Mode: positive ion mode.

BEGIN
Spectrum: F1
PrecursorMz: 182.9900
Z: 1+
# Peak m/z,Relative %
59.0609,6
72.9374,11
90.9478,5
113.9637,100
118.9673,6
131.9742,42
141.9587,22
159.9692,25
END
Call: Reads as inorganic or metal-containing ion. (p = 0.80). Retention time: 4.5 min.

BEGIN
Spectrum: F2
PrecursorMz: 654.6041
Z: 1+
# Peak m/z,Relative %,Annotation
57.0705,8,C4H9+
60.0449,100,C2H6NO+
67.0546,10,C5H7+
69.0705,7,C5H9+
81.0702,8,C6H9+
90.0551,6,C3H8NO2+
90.8772,6,
91.0545,6,C7H7+
95.0855,15,C7H11+
111.9358,7,
121.1007,7,C9H13+
133.1011,14,C10H13+
138.0551,6,C7H8NO2+
190.8198,6,
262.2526,77,C18H32N+
280.2630,78,C18H34NO+
298.2723,15,C18H36NO2+
399.4221,6,C26H55O2+
526.6803,7,
636.5936,55,C40H78NO4+ (loss of H2O)
637.5915,27,
END
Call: Likely formula C40H79NO5 ([M+H]+, ion C40H80NO5+). Likely class: Sphingolipids. (p = 0.95). Retention time: 4.6 min.

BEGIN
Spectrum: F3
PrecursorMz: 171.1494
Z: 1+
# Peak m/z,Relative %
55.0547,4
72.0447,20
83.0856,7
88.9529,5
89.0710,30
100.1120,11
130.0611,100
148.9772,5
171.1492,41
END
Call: Likely formula C9H18N2O ([M+H]+, ion C9H19N2O+). Retention time: 4.5 min.

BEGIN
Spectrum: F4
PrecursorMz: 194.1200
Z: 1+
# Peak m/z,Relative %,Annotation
58.0656,16,C3H8N+
59.0496,2,C3H7O+
87.0442,3,C4H7O2+
89.0598,37,
95.0491,3,C6H7O+ (loss of C5H9NO)
107.0491,2,C7H7O+ (loss of C4H9NO)
107.0704,2,
111.9683,2,
133.0858,9,
135.0440,42,C8H7O2+ (loss of C3H9N)
136.0476,3,
136.0866,3,
149.0598,2,C9H9O2+ (loss of C2H7N)
151.0965,2,
167.0707,4,
194.1173,100,C11H16NO2+ precursor
END
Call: Likely formula C11H15NO2 ([M+H]+, ion C11H16NO2+). (p = 0.80). Retention time: 4.4 min.
Possible structures for C11H15NO2 [M+H]+ (probability): Butyl 4-aminobenzoate, CCCCOC(=O)c1ccc(N)cc1 0.20 | pentyl pyridine-4-carboxylate, CCCCCOC(=O)c1ccncc1 0.04 | not listed 0.76

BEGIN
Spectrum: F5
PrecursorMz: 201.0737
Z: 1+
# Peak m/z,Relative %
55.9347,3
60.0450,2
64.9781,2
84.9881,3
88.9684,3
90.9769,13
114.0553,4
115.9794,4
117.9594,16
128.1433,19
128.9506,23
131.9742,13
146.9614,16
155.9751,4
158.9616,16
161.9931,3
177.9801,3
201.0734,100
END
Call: Reads as inorganic or metal-containing ion. This scan alone may not settle the call. (p = 0.77). Retention time: 4.6 min.

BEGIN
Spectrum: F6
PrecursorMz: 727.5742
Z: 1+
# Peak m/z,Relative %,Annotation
80.8937,5,
86.0966,65,C5H12N+
87.0997,5,
135.1358,5,
146.9818,100,C2H5NaO4P+
325.3701,6,
512.5257,6,
544.5051,25,C34H67NNaO2+
545.5104,10,
668.4996,25,C36H72NNaO6P+ (loss of C3H9N)
END
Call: Likely formula C39H81N2O6P ([M+Na]+, ion C39H81N2NaO6P+). (p = 0.88). Retention time: 4.7 min.

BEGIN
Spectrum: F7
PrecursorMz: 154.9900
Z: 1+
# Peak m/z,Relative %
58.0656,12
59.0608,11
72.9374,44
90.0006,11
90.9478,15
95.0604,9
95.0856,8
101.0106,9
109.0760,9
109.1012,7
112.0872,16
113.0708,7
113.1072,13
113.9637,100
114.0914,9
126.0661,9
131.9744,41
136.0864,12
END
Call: Reads as iron adduct ion (FeC4H7N2O+). (p = 0.94). Retention time: 4.7 min.

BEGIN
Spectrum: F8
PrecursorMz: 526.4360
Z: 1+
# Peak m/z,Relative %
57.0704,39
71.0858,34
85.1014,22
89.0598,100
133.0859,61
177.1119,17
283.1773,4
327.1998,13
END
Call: By mass alone: 89.0598 C4H9O2+, 85.1014 C6H13+, 71.0858 C5H11+, 57.0704 C4H9+. No formula scored well. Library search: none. Retention time: 4.6 min.

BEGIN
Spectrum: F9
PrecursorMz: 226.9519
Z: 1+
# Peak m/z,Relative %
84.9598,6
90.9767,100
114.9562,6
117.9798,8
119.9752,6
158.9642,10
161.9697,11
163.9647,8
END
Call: Reads as inorganic or metal-containing ion. (p = 0.80). Retention time: 4.4 min.

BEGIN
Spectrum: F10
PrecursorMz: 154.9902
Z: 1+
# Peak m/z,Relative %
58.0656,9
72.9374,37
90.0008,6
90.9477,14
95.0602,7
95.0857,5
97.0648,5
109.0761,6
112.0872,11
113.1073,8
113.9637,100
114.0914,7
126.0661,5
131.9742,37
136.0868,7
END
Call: Reads as iron adduct ion (FeC4H7N2O+). (p = 0.96). Retention time: 4.5 min.

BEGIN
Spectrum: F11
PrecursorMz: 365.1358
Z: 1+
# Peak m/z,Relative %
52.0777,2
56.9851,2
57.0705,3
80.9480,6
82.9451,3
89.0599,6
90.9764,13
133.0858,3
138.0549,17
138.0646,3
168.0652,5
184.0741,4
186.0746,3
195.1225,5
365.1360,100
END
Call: Best ion formula, uncertain: C20H22NaO5+. This scan alone may not settle the call. Retention time: 4.5 min.

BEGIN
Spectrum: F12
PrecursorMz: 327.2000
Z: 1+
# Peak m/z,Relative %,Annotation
71.0606,24,
71.0859,5,C5H11+
72.0447,14,
73.0287,25,C3H5O2+
80.9480,9,
83.0856,8,C6H11+
87.0442,8,C4H7O2+
89.0598,100,C4H9O2+
95.0158,14,
97.1011,5,C7H13+
98.9842,9,
133.0858,46,C6H13O3+
177.1118,11,C8H17O4+
184.2063,6,
282.2781,12,
283.1747,24,C12H27O7+ (loss of C2H4O)
286.3093,4,
310.3103,24,
END
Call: Tentatively heptaethylene glycol, OCCOCCOCCOCCOCCOCCOCCO (C14H30O8, [M+H]+). Likely class: Organooxygen compounds. (p = 0.55). Retention time: 4.6 min.
Possible structures for C14H30O8 [M+H]+ (probability): heptaethylene glycol, OCCOCCOCCOCCOCCOCCOCCO 0.55 | not listed 0.45

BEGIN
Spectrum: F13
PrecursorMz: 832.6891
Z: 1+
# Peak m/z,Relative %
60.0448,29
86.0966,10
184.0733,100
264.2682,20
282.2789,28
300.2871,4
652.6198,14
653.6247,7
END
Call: By mass alone: 86.0966 C5H12N+, 60.0448 C2H6NO+. No formula scored well. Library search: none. Retention time: 4.7 min.

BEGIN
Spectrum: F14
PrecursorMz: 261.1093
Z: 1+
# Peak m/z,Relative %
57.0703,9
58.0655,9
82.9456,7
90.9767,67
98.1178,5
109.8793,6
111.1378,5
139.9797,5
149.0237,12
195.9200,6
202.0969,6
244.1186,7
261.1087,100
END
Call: Composition C13H18NaO4+; not identified further. This ion alone may not settle the call. Retention time: 4.5 min.

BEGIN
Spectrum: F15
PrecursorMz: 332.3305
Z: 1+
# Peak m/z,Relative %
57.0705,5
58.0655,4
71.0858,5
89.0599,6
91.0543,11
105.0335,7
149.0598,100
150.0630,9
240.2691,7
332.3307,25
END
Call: Composition C23H42N+; not identified further. Some main peaks are unassigned, so the spectrum may be mixed. Retention time: 4.7 min.

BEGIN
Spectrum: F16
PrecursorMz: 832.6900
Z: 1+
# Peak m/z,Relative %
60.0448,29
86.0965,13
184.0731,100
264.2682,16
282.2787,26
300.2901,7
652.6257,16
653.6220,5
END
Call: Neutral losses: C6H12O6 to 652.6257. By mass alone: 86.0965 C5H12N+, 60.0448 C2H6NO+. No formula scored well. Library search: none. Retention time: 4.5 min.

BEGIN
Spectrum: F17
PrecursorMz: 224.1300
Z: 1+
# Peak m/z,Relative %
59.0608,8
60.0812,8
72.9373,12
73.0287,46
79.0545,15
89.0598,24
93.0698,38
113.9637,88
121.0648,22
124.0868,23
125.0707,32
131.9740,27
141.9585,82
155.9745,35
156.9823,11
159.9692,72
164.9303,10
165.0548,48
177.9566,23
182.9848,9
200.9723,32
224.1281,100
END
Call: By mass alone: 93.0698 C7H9+, 89.0598 C4H9O2+, 79.0545 C6H7+, 73.0287 C3H5O2+, 60.0812 C3H10N+. No formula scored well. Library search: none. Retention time: 4.5 min.

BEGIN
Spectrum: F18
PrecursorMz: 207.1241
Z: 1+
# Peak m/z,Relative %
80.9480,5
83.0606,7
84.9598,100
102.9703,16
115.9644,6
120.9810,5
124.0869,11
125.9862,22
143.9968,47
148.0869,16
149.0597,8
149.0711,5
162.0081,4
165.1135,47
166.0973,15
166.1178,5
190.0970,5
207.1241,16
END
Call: Composition C10H15N4O+; not identified further. This scan alone may not settle the call. Some main peaks are unassigned, so the spectrum may be mixed. Retention time: 4.5 min.

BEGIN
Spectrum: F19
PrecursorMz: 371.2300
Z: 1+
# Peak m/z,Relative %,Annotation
73.0286,27,C3H5O2+
87.0442,4,C4H7O2+
89.0597,100,C4H9O2+
90.9765,13,
91.0574,13,
124.0872,20,
129.0692,5,C10H9+
133.0860,54,C6H13O3+
177.1120,13,C8H17O4+
283.2634,13,
285.0079,5,
327.2003,16,C14H31O8+ (loss of C2H4O)
END
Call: Tentatively Octaethylene glycol, OCCOCCOCCOCCOCCOCCOCCOCCO (C16H34O9, [M+H]+). (p = 0.63). Retention time: 4.4 min.
Possible structures for C16H34O9 [M+H]+ (probability): Octaethylene glycol, OCCOCCOCCOCCOCCOCCOCCOCCO 0.63 | not listed 0.37

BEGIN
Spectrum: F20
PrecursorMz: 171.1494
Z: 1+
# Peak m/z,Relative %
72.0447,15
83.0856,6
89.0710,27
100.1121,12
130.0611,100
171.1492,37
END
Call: Likely formula C9H18N2O ([M+H]+, ion C9H19N2O+). Some main peaks are unassigned, so the spectrum may be mixed. Retention time: 4.6 min.

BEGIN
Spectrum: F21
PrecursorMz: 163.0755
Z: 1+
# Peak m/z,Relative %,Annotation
105.0335,100,C7H5O+ (loss of C3H6O)
106.0368,6,
163.0756,35,C10H11O2+ precursor
END
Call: Likely formula C10H10O2 ([M+H]+, ion C10H11O2+). This scan alone may not settle the call. (p = 0.74). Retention time: 4.5 min.
Possible structures for C10H10O2 [M+H]+ (probability): Allyl benzoate, C=CCOC(=O)c1ccccc1 0.28 | Benzoylacetone, CC(=O)CC(=O)c1ccccc1 0.09 | 1-(7-methoxycyclohepta-1,3,4,6-tetraen-1-yl)ethanone, COC1=CC=C=CC=C1C(C)=O 0.06 | not listed 0.57

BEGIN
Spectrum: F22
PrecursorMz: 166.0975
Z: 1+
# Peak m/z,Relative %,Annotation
83.0605,6,C4H7N2+ (loss of C4H5NO)
84.9598,31,
102.9703,6,
124.0870,100,C6H10N3+ (loss of C2H2O)
125.0710,9,C6H9N2O+ (loss of C2H3N)
125.0822,7,
125.0905,6,
148.0869,6,C8H10N3+ (loss of H2O)
166.0975,36,C8H12N3O+ precursor
END
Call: Likely formula C8H11N3O ([M+H]+, ion C8H12N3O+). (p = 0.87). Retention time: 4.6 min.
Possible structures for C8H11N3O [M+H]+ (probability): N-(2,4-diaminophenyl)acetamide, CC(=O)Nc1ccc(N)cc1N 0.08 | CC(=O)Nc1cnc(C)nc1C (in silico) 0.05 | N-(2,5-dimethylpyrimidin-4-yl)acetamide, CC(=O)Nc1nc(C)ncc1C (in silico) 0.03 | not listed 0.84

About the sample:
Organism or sample type: Homo sapiens
Instrument: Q Exactive
Sample: extract: ethanol-water (9:1); run type: standard; method: C18 reverse phase, positive ESI, Q Exactive
